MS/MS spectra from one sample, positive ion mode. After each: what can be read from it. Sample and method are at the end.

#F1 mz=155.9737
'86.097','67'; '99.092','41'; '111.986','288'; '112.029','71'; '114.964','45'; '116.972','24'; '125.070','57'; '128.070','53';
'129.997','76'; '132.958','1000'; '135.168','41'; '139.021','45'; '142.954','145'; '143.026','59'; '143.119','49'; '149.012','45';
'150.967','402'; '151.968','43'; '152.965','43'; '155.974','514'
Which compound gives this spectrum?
Reads as inorganic or metal-containing ion. RT = 89 s

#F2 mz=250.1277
'84.042','78'; '114.055','35'; '116.067','32'; '122.007','32'; '126.054','492' [C6H8NO2+]; '127.039','42' [C6H7O3+]; '129.103','28'; '137.045','34';
'138.055','153' [C7H8NO2+]; '142.996','28'; '143.868','33'; '144.065','224' [C6H10NO3+]; '152.070','56' [C8H10NO2+ (loss of C2H10O4)]; '168.067','72'; '186.076','400' [C8H12NO4+ (loss of C2H8O2)]; '187.077','46';
'204.086','1000' [C8H14NO5+ (loss of C2H6O)]; '205.063','57'; '205.089','133'; '227.032','34'; '233.092','34'; '250.127','248' [precursor]
What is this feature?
Tentatively CCOC1OC(CO)C(O)C(O)C1NC(C)=O (C10H19NO6, [M+H]+). Likely class: Organooxygen compounds. RT = 90 s.
Ranked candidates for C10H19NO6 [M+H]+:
- CCOC1OC(CO)C(O)C(O)C1NC(C)=O, p=0.60
- none of these, p=0.40

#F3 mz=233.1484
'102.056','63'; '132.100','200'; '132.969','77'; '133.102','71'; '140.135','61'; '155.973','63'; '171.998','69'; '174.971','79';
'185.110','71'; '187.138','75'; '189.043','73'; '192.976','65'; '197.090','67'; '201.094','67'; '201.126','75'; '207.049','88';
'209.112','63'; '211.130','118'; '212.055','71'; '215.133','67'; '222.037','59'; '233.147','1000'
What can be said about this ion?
Low-mass fragments fit 102.056 C4H8NO2+. RT = 90 s

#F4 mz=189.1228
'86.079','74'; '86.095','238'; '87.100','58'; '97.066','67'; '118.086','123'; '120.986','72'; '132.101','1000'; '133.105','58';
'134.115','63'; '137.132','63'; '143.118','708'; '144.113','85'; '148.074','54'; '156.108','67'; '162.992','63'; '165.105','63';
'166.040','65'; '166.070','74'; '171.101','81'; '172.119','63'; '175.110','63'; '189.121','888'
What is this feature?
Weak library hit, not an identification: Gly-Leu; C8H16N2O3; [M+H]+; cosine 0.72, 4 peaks. Candidate ion formulas, none certain: C8H17N2O3+, score 0.61. The first would be C8H16N2O3 as [M+H]+. Assuming C8H17N2O3+: main product ions: 143.118 C7H15N2O+, 132.101 C6H14NO2+, 118.086 C5H12NO2+. Losses from the precursor: CH2O2 to 143.118. RT = 90 s

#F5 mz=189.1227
'86.096','374' [C5H12N+]; '87.103','30'; '118.070','33'; '118.085','82'; '122.089','42'; '132.076','39'; '132.101','978' [C6H14NO2+ (loss of C2H3NO)]; '133.106','59';
'141.066','61' [C6H9N2O2+ (loss of C2H8O)]; '142.084','44'; '143.117','621' [C7H15N2O+ (loss of CH2O2)]; '144.127','73'; '147.008','43'; '158.969','33'; '164.978','36'; '167.068','42';
'169.060','40'; '170.078','33'; '171.114','156'; '172.089','102'; '186.068','40'; '189.122','1000' [precursor]
Annotation?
C8H17N2O3+; most likely C8H16N2O3 as [M+H]+. No structure assigned. Likely class: Carboxylic acids and derivatives. This scan alone may not settle the call. RT = 91 s.
Ranked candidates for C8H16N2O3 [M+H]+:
- Gly-Ile, CCC(C)C(NC(=O)CN)C(=O)O, p=0.14
- Gly-Leu, CC(C)CC(NC(=O)CN)C(=O)O, p=0.11
- none of these, p=0.75

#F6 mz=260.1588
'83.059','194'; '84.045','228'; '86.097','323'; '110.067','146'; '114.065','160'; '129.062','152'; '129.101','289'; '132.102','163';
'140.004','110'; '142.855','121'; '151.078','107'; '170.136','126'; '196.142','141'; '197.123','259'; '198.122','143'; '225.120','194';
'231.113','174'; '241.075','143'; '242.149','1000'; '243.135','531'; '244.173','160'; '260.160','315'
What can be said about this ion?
Best ion formula, uncertain: C11H22N3O4+. RT = 92 s

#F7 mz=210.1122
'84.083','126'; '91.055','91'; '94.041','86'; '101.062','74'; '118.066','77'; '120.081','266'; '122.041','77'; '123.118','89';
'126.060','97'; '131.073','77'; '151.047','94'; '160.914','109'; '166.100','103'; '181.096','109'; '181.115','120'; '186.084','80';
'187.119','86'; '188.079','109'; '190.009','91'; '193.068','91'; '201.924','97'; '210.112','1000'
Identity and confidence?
C11H16NO3+; most likely C11H15NO3 as [M+H]+. No structure assigned. RT = 92 s

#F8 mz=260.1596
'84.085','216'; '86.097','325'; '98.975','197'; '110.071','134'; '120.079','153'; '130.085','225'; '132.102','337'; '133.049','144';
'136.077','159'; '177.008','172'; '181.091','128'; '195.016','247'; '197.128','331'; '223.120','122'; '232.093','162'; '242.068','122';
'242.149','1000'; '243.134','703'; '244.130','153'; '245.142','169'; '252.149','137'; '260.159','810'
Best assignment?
The ion is C11H22N3O4+. RT = 93 s

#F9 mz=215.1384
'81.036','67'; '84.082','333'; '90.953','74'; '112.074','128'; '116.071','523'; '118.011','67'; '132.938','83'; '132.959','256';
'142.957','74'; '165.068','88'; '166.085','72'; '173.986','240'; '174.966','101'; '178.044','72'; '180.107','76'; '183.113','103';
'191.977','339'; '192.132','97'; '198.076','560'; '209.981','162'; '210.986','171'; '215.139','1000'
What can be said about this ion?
The ion is C10H19N2O3+. This scan alone may not settle the call. RT = 93 s

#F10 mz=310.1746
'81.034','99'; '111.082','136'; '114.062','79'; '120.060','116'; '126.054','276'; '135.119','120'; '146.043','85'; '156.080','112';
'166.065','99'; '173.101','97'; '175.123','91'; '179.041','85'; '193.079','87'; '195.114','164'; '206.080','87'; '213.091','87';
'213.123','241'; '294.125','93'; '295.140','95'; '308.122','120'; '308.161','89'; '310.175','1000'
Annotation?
The ion is C15H24N3O4+. This scan alone may not settle the call. RT = 93 s

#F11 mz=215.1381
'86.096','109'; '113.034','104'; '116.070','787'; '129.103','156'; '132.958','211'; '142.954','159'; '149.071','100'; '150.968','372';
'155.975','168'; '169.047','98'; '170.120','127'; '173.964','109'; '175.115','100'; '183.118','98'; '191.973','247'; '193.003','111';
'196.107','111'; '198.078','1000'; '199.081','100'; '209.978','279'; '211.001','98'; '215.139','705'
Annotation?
The ion is C10H19N2O3+. This scan alone may not settle the call. Some main peaks are unassigned, so the spectrum may be mixed. RT = 94 s

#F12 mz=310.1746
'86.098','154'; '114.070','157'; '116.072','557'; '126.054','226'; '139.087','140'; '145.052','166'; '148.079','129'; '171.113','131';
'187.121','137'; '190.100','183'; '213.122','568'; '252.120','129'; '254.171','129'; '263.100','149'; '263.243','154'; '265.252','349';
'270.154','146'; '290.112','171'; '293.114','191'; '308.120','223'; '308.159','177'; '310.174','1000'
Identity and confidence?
The ion is C15H24N3O4+. This scan alone may not settle the call. RT = 95 s

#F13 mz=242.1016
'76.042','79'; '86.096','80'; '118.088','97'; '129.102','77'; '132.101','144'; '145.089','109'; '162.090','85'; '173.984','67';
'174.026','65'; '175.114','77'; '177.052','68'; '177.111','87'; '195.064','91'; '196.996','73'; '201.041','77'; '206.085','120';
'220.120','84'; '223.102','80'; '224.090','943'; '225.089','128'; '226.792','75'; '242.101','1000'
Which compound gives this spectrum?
C11H16NO5+; most likely C11H15NO5 as [M+H]+. No structure assigned. RT = 95 s

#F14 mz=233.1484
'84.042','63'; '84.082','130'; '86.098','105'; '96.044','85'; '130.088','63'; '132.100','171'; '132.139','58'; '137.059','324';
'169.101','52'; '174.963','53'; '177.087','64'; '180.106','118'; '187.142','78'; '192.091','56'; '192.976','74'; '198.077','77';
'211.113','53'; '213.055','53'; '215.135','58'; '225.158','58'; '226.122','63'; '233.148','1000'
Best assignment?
The ion is C10H21N2O4+. This scan alone may not settle the call. RT = 95 s

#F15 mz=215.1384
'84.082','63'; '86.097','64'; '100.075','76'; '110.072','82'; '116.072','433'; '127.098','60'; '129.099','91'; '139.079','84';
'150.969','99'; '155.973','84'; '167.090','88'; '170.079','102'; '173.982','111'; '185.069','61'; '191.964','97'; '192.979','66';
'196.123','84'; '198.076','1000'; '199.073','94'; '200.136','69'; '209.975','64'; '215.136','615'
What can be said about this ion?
Low-mass fragments fit 86.097 C5H12N+, 84.082 C5H10N+. RT = 95 s

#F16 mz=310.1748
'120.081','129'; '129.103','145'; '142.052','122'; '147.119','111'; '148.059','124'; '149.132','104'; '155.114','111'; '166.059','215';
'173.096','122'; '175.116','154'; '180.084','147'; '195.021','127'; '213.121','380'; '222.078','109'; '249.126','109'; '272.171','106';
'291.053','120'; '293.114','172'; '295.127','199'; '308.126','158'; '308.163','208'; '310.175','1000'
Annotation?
The ion is C15H24N3O4+. This scan alone may not settle the call. RT = 96 s

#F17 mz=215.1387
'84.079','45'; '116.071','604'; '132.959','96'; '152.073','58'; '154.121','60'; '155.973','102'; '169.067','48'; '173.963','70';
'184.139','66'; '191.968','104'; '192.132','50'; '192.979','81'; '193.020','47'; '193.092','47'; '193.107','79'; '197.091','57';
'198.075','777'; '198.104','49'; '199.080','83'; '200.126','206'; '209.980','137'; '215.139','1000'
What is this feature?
Best ion formula, uncertain: C10H19N2O3+. This scan alone may not settle the call. RT = 97 s

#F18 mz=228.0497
'86.098','39'; '98.975','47'; '111.042','17'; '112.075','43' [C6H10NO+]; '116.072','35'; '127.040','30' [C6H7O3+]; '127.062','15'; '138.055','35' [C7H8NO2+ (loss of C2H2O4)];
'139.039','145' [C7H7O3+ (loss of C2H3NO3)]; '140.070','54' [C7H10NO2+ (loss of C2O4)]; '146.174','14'; '152.078','15'; '154.050','66' [C7H8NO3+ (loss of C2H2O3)]; '156.064','65' [C7H10NO3+ (loss of C2O3)]; '158.015','21'; '182.043','74' [C8H8NO4+ (loss of CH2O2)];
'183.049','16'; '183.145','14'; '200.053','33'; '210.039','14' [C9H8NO5+ (loss of H2O)]; '211.104','21'; '228.049','1000' [precursor]
Which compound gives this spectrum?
C9H10NO6+; most likely C9H9NO6 as [M+H]+. No structure assigned. RT = 101 s.
Ranked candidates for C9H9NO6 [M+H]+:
- Stizolobic acid, NC(Cc1cc(C(=O)O)oc(=O)c1)C(=O)O, p=0.31
- 2-amino-3-(2-formyloxy-6-oxopyran-4-yl)propanoic acid, NC(Cc1cc(OC=O)oc(=O)c1)C(=O)O, p=0.27
- none of these, p=0.42

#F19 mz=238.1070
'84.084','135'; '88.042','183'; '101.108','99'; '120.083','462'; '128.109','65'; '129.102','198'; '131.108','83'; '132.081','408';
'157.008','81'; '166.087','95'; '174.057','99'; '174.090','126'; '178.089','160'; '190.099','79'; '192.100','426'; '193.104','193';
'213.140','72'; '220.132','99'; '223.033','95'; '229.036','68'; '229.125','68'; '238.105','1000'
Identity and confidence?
C12H16NO4+; most likely C12H15NO4 as [M+H]+. No structure assigned. RT = 101 s

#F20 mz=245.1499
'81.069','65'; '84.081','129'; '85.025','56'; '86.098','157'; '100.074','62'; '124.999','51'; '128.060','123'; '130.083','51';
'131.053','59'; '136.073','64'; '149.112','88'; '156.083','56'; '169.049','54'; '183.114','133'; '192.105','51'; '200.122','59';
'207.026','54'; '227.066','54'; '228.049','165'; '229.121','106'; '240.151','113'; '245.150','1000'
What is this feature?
Best ion formula, uncertain: C11H21N2O4+. This spectrum alone may not be enough to confirm it. RT = 101 s

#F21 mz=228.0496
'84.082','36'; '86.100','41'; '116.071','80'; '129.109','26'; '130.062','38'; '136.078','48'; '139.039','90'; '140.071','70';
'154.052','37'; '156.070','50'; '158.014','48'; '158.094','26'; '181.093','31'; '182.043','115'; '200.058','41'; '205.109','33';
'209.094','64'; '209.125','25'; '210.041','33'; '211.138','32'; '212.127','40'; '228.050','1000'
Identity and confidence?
The ion is C9H10NO6+. RT = 102 s

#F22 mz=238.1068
'84.081','78' [C5H10N+]; '88.040','60' [C3H6NO2+]; '101.056','128'; '107.054','68'; '110.070','142'; '110.099','66'; '116.071','130' [C5H10NO2+]; '120.080','1000' [C8H10N+];
'121.052','75'; '121.082','180'; '129.101','153'; '130.093','66'; '132.079','58'; '133.083','76'; '141.100','56'; '147.112','73';
'167.092','65'; '172.120','80'; '192.100','55'; '201.122','129'; '221.129','116'; '238.108','460' [precursor]
Annotation?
C12H16NO4+; most likely C12H15NO4 as [M+H]+. No structure assigned. Likely class: Carboxylic acids and derivatives. RT = 102 s.
Ranked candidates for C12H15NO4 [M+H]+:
- 2-[(2-methoxyacetyl)amino]-3-phenylpropanoic acid, COCC(=O)NC(Cc1ccccc1)C(=O)O, p=0.07
- 2-(ethoxycarbonylamino)-3-phenylpropanoic acid, CCOC(=O)NC(Cc1ccccc1)C(=O)O, p=0.04
- none of these, p=0.89

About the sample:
Organism or sample type: Mus musculus
Acquired on: maXis
Strain: C57Bl/6
Material: feces
Time: 6 months
Extract: ethanol-water (9:1)
Antibiotics: none
Treatment: normal chow diet
Method: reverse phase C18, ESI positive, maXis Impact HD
Genotype: wild type
Project: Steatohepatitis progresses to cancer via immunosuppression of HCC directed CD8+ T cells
